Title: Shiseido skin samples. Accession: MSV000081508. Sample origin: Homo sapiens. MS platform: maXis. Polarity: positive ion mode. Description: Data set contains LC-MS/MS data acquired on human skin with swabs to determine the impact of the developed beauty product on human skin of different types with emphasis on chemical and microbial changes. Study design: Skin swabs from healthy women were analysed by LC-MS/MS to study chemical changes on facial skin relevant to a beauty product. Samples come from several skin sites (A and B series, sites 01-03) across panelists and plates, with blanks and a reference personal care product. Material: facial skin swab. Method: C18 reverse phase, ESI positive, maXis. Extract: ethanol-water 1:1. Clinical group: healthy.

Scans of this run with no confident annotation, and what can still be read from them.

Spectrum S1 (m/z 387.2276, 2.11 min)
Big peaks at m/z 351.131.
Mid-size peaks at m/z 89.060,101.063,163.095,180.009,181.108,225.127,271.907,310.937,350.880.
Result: Small ions: 89.060 C4H9O2+. Possible markers: 89.060 (polyethylene glycol unit).

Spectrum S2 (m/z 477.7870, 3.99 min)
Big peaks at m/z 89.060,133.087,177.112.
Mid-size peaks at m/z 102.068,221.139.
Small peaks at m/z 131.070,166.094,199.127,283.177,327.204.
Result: Small ions: 89.060 C4H9O2+. Possible markers: 89.060 (polyethylene glycol unit).

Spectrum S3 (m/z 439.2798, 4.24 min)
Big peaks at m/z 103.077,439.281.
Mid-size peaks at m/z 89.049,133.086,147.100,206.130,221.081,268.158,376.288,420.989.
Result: Small ions: 103.077 C5H11O2+.

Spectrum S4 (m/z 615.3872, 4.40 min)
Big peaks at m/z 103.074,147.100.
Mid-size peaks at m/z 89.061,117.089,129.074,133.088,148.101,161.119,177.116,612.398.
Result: Small ions: 89.061 C4H9O2+. Possible markers: 89.061 (polyethylene glycol unit).

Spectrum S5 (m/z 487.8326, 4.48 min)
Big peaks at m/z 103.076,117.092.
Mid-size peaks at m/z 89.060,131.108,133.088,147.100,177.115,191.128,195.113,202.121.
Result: Small ions: 89.060 C4H9O2+. Possible markers: 89.060 (polyethylene glycol unit).

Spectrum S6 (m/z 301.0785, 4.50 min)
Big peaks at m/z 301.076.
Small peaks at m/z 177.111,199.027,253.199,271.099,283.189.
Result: Tentative composition C18H15NaOP+. Another ion of the same compound would help confirm this.

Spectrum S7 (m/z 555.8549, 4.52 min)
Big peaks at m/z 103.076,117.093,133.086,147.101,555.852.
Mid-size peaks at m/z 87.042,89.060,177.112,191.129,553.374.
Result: Small ions: 89.060 C4H9O2+, 87.042 C4H7O2+. Possible markers: 89.060 (polyethylene glycol unit).

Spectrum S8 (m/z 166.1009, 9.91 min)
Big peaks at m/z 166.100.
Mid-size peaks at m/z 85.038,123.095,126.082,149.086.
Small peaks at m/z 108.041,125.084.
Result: Precursor loses HNCO to 123.095.
